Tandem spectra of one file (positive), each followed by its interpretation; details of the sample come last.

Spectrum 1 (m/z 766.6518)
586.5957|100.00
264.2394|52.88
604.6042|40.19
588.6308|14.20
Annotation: Composition C46H88NO7+; not identified further. A better scan would help confirm this. Observed at 61.0 min.

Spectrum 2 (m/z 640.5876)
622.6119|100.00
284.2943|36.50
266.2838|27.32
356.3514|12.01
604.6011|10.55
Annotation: Composition C39H78NO5+; not identified further. Some main peaks are unassigned, so the spectrum may be mixed. Observed at 61.2 min.

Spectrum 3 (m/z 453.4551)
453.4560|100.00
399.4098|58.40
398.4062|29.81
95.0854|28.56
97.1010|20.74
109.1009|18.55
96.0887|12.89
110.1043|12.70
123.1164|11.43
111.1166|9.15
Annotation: Fragments with one fitting formula: 123.1164 C9H15+, 111.1166 C8H15+, 109.1009 C8H13+, 97.1010 C7H13+, 95.0854 C7H11+. Observed at 61.2 min.

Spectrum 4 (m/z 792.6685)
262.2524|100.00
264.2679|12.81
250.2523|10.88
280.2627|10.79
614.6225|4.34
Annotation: Tentatively the lipid HexCer 42:2;O2 (C48H91NO8, [M+H-H2O]+). Observed at 61.7 min.
Peak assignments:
  250.2523 = C17H32N+
  262.2524 = C18H32N+
  264.2679 = C18H34N+
  280.2627 = C18H34NO+
  614.6225 = C42H80NO+

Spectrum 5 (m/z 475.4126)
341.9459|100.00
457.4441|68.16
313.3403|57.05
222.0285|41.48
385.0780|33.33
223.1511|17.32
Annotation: Composition C31H55O3+; not identified further. A better scan would help confirm this. Observed at 62.0 min.

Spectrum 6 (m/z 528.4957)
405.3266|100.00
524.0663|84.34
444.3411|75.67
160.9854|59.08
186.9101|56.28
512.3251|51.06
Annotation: Ion formula probably C32H66NO4+. A better scan would help confirm this. Observed at 62.2 min.

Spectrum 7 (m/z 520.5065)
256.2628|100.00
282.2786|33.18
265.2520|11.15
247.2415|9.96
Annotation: [M+H]+ of C34H65NO2; a weak lead is N-hexadecanoyloctadec-9-enamide, CCCCCCCCC=CCCCCCCCC(=O)NC(=O)CCCCCCCCCCCCCCC or something close to it. Observed at 62.3 min.
Possible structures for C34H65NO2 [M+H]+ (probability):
  N-hexadecanoyloctadec-9-enamide, CCCCCCCCC=CCCCCCCCC(=O)NC(=O)CCCCCCCCCCCCCCC: 0.61
  other: 0.39
Peak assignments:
  247.2415 = C18H31+
  256.2628 = C16H34NO+
  265.2520 = C18H33O+
  282.2786 = C18H36NO+

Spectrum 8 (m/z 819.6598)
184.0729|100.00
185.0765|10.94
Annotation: Likely formula C45H88NO8P ([M+NH4]+, ion C45H92N2O8P+). Observed at 62.5 min.
Peak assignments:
  184.0729 = C5H15NO4P+

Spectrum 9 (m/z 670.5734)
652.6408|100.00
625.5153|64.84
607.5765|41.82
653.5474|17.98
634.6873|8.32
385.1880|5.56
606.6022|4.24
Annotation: Ion formula probably C43H76NO4+. Observed at 63.0 min.

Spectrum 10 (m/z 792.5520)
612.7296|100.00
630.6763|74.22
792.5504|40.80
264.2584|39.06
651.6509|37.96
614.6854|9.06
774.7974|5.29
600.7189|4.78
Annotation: Composition C45H79NO8P+; not identified further. A better scan would help confirm this. Some main peaks are unassigned, so the spectrum may be mixed. Observed at 63.1 min.

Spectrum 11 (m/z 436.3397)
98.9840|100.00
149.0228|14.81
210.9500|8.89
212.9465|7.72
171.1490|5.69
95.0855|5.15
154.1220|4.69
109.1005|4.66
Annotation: Ion formula probably C26H46NO4+. A better scan would help confirm this. Some main peaks are unassigned, so the spectrum may be mixed. Observed at 63.1 min.

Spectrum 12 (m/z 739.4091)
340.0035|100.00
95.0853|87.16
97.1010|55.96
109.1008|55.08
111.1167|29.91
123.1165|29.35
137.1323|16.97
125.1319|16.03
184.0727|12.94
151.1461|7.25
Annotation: Fragments with one fitting formula: 137.1323 C10H17+, 125.1319 C9H17+, 123.1165 C9H15+, 111.1167 C8H15+, 109.1008 C8H13+, 97.1010 C7H13+, 95.0853 C7H11+. Observed at 63.2 min.

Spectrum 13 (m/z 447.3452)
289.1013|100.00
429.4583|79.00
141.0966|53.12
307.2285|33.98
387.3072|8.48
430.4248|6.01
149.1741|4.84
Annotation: Ion formula probably C28H47O4+. A better scan would help confirm this. Some main peaks are unassigned, so the spectrum may be mixed. Observed at 63.3 min.

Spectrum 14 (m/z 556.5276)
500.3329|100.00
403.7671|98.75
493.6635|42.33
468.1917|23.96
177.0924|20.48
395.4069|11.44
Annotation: Ion formula probably C34H70NO4+. A better scan would help confirm this. Observed at 63.4 min.

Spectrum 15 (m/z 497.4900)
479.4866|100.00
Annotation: Ion formula probably C32H65O3+. Observed at 63.8 min.

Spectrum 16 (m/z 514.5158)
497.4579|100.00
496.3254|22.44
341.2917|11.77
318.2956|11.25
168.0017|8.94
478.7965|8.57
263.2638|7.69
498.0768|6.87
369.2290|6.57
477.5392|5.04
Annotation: Ion formula probably C32H68NO3+. A better scan would help confirm this. Some main peaks are unassigned, so the spectrum may be mixed. Observed at 63.8 min.

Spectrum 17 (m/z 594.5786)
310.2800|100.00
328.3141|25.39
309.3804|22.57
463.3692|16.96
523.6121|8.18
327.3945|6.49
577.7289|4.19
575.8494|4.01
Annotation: Ion formula probably C38H76NO3+. Some main peaks are unassigned, so the spectrum may be mixed. Observed at 63.9 min.

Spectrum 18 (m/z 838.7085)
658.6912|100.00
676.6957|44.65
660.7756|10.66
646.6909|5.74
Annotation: Ion formula probably C50H96NO8+. A better scan would help confirm this. Observed at 64.6 min.

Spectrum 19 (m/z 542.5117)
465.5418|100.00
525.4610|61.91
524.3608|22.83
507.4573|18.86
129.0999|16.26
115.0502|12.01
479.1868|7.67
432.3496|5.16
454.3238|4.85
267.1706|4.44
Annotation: Ion formula probably C33H68NO4+. A better scan would help confirm this. Some main peaks are unassigned, so the spectrum may be mixed. Observed at 64.6 min.

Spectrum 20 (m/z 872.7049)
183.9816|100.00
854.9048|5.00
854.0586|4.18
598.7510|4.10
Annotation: Ion formula probably C50H99NO8P+. A better scan would help confirm this. Some main peaks are unassigned, so the spectrum may be mixed. Observed at 64.6 min.

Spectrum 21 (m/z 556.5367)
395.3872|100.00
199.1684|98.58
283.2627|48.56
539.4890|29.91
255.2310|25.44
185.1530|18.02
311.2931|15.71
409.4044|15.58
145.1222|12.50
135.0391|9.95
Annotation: Ranked ion formulas (unconfirmed): C33H70N3O3+ (score 0.10, explains 66%). Fragments with one fitting formula: 145.1222 C8H17O2+. Observed at 64.9 min.

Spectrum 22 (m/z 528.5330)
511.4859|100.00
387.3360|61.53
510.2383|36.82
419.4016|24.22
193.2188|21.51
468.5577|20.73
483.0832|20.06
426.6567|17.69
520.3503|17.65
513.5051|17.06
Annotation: Ion formula probably C33H70NO3+. A better scan would help confirm this. Some main peaks are unassigned, so the spectrum may be mixed. Observed at 64.9 min.

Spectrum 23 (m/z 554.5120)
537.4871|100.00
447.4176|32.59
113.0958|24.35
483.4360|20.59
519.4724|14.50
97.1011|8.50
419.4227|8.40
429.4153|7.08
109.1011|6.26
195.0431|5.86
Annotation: Ion formula probably C34H68NO4+. A better scan would help confirm this. Observed at 65.0 min.
Possible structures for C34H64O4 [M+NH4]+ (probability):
  2-[(Z)-heptadec-10-enoyl]oxyheptadecanoic acid, CCCCCCC=CCCCCCCCCC(=O)OC(CCCCCCCCCCCCCCC)C(=O)O: 0.06
  2-[(Z)-tetradec-9-enoyl]oxyicosanoic acid, CCCCC=CCCCCCCCC(=O)OC(CCCCCCCCCCCCCCCCCC)C(=O)O: 0.04
  2-[(Z)-dodec-5-enoyl]oxydocosanoic acid, CCCCCCC=CCCCC(=O)OC(CCCCCCCCCCCCCCCCCCCC)C(=O)O: 0.03
  FAHFA 34:1, CCCCCCC=CCCCCCCCC(=O)OC(CCCCCCCCC)CCCCCCCC(=O)O: 0.03
  2-[(Z)-icos-11-enoyl]oxytetradecanoic acid, CCCCCCCCC=CCCCCCCCCCC(=O)OC(CCCCCCCCCCCC)C(=O)O: 0.03
  other: 0.81
Peak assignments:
  97.1011 = C7H13+
  109.1011 = C8H13+
  113.0958 = C7H13O+
  419.4227 = C29H55O+
  537.4871 = C34H65O4+ (NH3 lost)

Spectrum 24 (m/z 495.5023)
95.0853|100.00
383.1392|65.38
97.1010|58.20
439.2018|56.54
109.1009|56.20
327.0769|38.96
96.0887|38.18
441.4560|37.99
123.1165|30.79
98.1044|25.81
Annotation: Fragments with one fitting formula: 123.1165 C9H15+, 109.1009 C8H13+, 97.1010 C7H13+, 95.0853 C7H11+. Observed at 65.0 min.

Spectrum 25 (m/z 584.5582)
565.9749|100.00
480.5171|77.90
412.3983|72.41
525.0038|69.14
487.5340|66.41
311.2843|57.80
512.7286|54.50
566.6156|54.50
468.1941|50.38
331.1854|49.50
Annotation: Ion formula probably C36H74NO4+. Observed at 65.2 min.

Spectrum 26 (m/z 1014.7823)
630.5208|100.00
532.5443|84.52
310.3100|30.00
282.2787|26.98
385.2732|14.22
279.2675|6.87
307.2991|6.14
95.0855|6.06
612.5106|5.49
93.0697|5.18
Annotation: Fragments with one fitting formula: 95.0855 C7H11+, 93.0697 C7H9+. Observed at 65.3 min.

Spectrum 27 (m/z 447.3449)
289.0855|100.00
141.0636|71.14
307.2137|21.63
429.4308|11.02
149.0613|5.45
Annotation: Ion formula probably C28H47O4+. A better scan would help confirm this. Some main peaks are unassigned, so the spectrum may be mixed. Observed at 65.3 min.

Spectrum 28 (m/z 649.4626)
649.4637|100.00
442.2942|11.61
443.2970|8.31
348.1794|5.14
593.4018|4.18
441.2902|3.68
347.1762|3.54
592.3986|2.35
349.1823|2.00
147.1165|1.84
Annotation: Precursor loses C4H8 to 593.4018. Fragments with one fitting formula: 147.1165 C11H15+. Observed at 65.4 min.

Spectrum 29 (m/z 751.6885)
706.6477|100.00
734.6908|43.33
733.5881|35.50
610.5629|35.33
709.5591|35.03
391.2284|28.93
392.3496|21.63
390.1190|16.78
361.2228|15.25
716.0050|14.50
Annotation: Ion formula probably C46H91N2O5+. A better scan would help confirm this. Observed at 65.5 min.
Peak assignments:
  392.3496 = C25H46NO2+

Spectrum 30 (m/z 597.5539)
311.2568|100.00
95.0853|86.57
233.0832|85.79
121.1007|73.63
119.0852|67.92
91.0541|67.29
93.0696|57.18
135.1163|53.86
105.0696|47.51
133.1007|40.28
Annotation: Fragments with one fitting formula: 135.1163 C10H15+, 133.1007 C10H13+, 121.1007 C9H13+, 119.0852 C9H11+, 105.0696 C8H9+, 95.0853 C7H11+, 93.0696 C7H9+, 91.0541 C7H7+. Often a marker: 91.0541 (benzyl or tropylium); isomers are possible. Observed at 65.6 min.

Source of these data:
Source: Mus musculus
Mass spectrometer: LTQ Orbitrap Velos
Extract: MPLEx chloroform/methanol, lipid phase
Treatment: wild-type West Nile virus
Method: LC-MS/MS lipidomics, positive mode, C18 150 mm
Time: 1 days
Strain: C57BL/6J
Material: brain cortex
Title: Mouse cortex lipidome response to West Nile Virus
Tags: omics, lipidomics, WNV
